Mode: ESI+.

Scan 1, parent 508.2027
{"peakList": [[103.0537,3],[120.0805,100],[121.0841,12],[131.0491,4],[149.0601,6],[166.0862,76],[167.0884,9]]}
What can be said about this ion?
Ion formula probably C21H34NO13+. This ion alone may not settle the call. Confidence 0.84. Observed at 0.5 min.

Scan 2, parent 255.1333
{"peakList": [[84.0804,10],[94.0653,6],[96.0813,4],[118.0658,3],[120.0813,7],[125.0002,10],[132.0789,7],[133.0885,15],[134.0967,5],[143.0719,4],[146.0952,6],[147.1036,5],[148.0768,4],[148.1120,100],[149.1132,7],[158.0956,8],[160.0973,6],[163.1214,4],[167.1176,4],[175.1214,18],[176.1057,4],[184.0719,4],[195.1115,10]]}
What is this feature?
Main product ions: 160.0973 C7H14NO3+, 158.0956 C11H12N+, 148.1120 C10H14N+, 120.0813 C8H10N+, 94.0653 C6H8N+, 84.0804 C5H10N+. Ion C12H19N2O4+, likely [M+H]+ of C12H18N2O4; structure open. Confidence 0.89. Observed at 0.6 min.
Candidates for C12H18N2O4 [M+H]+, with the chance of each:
- pyrraline, NC(CCCCn1c(C=O)ccc1CO)C(=O)O (30%)
- none of these (70%)

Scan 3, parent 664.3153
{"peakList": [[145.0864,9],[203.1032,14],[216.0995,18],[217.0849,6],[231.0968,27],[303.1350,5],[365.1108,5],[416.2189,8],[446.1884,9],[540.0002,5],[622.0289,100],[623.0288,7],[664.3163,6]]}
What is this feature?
Ion formula probably C26H46N7O13+. This scan alone may not settle the call. Much of the strong signal is not assigned to this ion. Observed at 1.0 min.

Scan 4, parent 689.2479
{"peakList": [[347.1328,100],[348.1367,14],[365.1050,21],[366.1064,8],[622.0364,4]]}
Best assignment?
Tentative formulas, best first: C38H38N2NaO9+ 0.18. Observed at 1.1 min.

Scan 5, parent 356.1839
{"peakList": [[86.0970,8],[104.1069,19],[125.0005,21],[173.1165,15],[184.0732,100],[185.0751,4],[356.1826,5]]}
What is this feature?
Probably LPC 6:0, C14H30NO7P, as [M+H]+. Confidence 0.75. Observed at 3.4 min.

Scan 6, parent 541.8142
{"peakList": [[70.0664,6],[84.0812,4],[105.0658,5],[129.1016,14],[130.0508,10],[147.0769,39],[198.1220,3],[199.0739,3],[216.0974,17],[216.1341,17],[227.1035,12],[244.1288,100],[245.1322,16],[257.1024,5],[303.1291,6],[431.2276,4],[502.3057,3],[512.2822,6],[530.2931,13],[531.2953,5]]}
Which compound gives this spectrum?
By mass alone: 130.0508 C5H8NO3+, 105.0658 C3H9N2O2+. Observed at 3.4 min.

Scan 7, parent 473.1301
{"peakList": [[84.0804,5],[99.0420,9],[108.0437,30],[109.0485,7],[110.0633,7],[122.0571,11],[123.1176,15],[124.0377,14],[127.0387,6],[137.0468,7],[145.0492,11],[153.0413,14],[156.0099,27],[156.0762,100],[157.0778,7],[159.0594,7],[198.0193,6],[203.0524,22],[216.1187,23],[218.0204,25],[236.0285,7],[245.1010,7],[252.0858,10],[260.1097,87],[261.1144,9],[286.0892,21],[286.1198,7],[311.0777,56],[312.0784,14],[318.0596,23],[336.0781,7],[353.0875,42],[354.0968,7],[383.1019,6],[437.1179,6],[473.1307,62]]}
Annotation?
Precursor loses C6H10O5 to 311.0777. By mass alone: 156.0762 C6H10N3O2+, 123.1176 C9H15+, 84.0804 C5H10N+. Observed at 3.6 min.

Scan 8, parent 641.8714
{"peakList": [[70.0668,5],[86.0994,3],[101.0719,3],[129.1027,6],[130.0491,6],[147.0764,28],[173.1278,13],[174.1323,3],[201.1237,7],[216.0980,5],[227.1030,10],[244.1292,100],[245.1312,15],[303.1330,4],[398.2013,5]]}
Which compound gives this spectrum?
By mass alone: 147.0764 C5H11N2O3+, 130.0491 C5H8NO3+, 129.1027 C6H13N2O+. Observed at 3.7 min.

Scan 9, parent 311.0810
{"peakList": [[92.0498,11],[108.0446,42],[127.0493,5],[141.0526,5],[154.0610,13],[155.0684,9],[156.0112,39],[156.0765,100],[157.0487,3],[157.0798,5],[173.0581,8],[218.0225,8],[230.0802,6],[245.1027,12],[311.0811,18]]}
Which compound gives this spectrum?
Likely Sulfadimethoxine, COc1cc(NS(=O)(=O)c2ccc(N)cc2)nc(OC)n1 (C12H14N4O4S, [M+H]+). Confidence 0.79. Observed at 4.3 min.
Candidates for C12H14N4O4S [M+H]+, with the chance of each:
- Sulfadimethoxine, COc1cc(NS(=O)(=O)c2ccc(N)cc2)nc(OC)n1 (79%)
- sulphamoprine, COc1cc(OC)nc(NS(=O)(=O)c2ccc(N)cc2)n1 (9%)
- Sulfadoxine, COc1ncnc(NS(=O)(=O)c2ccc(N)cc2)c1OC (5%)
- none of these (7%)

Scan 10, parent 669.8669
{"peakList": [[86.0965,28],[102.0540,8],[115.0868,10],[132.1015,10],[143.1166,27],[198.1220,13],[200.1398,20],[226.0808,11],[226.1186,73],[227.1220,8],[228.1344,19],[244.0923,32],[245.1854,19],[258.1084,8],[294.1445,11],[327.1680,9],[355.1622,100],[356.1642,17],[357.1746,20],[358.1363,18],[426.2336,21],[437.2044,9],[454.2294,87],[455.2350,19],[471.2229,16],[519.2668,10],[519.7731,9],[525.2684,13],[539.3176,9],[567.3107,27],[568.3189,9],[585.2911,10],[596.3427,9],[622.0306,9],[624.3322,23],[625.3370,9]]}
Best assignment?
By mass alone: 115.0868 C5H11N2O+, 102.0540 C4H8NO2+, 86.0965 C5H12N+. Possible markers: 86.0965 (leucine or isoleucine immonium). Observed at 4.5 min.

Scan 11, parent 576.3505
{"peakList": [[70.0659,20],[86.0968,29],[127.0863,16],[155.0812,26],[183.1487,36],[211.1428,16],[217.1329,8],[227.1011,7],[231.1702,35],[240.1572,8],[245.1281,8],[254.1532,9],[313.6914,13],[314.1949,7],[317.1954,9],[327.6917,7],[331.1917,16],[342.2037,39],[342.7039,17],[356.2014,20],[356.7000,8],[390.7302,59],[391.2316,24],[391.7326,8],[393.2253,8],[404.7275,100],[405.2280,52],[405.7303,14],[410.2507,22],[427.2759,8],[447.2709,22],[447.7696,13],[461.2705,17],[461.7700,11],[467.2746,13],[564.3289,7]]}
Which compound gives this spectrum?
Ion formula probably C28H46N7O6+. This spectrum alone may not be enough to confirm it. Confidence 0.54. Observed at 4.5 min.

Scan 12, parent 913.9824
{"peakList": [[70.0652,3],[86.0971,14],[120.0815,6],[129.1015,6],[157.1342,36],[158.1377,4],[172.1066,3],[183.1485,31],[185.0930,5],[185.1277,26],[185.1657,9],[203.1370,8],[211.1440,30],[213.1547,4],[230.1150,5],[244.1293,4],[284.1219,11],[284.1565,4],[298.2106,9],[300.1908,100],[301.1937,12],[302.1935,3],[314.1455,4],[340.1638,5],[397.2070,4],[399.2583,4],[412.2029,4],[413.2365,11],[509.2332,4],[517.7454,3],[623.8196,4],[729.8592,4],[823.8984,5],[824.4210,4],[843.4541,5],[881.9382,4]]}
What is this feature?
By mass alone: 157.1342 C8H17N2O+, 120.0815 C8H10N+, 86.0971 C5H12N+. Observed at 4.6 min.

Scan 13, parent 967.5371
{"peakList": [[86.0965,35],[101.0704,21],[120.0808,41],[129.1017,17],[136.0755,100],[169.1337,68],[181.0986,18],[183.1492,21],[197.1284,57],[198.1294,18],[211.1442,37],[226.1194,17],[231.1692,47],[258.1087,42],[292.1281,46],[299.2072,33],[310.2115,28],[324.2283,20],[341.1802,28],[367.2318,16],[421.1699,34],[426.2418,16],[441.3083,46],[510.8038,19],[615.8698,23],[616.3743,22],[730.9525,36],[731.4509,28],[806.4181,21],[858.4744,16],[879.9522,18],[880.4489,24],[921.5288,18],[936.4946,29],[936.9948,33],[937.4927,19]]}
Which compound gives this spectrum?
Precursor loses CH5N to 936.4946, CH2O2 to 921.5288. By mass alone: 120.0808 C8H10N+, 101.0704 C4H9N2O+, 86.0965 C5H12N+. Possible markers: 120.0808 (phenylalanine immonium), 86.0965 (leucine or isoleucine immonium). Observed at 5.0 min.

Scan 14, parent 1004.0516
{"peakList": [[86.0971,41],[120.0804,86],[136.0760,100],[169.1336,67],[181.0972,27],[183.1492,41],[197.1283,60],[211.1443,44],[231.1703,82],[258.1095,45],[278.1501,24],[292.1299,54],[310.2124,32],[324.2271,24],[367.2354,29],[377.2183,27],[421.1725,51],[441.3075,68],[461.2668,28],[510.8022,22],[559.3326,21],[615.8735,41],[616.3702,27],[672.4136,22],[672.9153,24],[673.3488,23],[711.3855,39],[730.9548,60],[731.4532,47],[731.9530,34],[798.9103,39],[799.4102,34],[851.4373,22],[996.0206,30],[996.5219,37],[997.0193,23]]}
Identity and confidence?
By mass alone: 136.0760 C8H10NO+, 120.0804 C8H10N+, 86.0971 C5H12N+. Possible markers: 136.0760 (tyrosine immonium), 120.0804 (phenylalanine immonium), 86.0971 (leucine or isoleucine immonium). Observed at 5.1 min.

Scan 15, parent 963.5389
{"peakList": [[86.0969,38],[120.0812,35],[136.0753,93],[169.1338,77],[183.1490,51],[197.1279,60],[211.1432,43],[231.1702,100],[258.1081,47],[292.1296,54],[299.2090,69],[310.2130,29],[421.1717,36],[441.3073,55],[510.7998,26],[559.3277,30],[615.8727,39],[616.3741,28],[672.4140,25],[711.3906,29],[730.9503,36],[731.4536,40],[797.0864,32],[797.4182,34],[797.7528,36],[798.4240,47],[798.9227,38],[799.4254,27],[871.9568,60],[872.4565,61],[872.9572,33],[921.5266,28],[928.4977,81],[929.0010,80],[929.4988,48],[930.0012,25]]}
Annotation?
Precursor loses H2O + NH3 to 928.4977, C2H2O to 921.5266. By mass alone: 120.0812 C8H10N+, 86.0969 C5H12N+. Possible markers: 120.0812 (phenylalanine immonium), 86.0969 (leucine or isoleucine immonium). Observed at 5.1 min.

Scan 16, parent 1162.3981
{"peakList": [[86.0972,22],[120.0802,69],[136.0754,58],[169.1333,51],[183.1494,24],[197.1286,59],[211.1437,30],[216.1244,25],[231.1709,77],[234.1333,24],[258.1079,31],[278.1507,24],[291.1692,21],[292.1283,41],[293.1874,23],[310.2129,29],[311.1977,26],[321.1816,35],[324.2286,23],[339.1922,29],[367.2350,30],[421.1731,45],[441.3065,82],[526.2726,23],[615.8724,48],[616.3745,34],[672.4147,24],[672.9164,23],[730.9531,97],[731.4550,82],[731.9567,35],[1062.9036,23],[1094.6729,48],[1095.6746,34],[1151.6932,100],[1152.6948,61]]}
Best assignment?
By mass alone: 120.0802 C8H10N+, 86.0972 C5H12N+. Possible markers: 120.0802 (phenylalanine immonium), 86.0972 (leucine or isoleucine immonium). Observed at 5.1 min.

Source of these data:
Source given for the study: food metagenome
Instrument: maXis
Method: C18 reversed-phase UHPLC, maXis Impact, positive mode
Material: yogurt
Extract: ethanol
Title: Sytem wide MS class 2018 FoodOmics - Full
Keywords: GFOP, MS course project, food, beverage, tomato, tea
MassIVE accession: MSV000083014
